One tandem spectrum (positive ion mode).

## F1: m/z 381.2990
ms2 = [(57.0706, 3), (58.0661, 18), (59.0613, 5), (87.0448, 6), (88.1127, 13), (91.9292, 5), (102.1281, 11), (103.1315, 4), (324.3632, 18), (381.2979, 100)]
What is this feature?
Ion formula probably C21H42NaO4+. A better scan would help confirm this. Observed at 383 s.

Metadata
Source: Homo sapiens
MS platform: Q-Exactive
Preparation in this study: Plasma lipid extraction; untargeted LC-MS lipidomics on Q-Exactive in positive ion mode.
Clinical group: early-stage lung cancer
Method: positive mode LC-MS, Q-Exactive
Material: plasma
Title: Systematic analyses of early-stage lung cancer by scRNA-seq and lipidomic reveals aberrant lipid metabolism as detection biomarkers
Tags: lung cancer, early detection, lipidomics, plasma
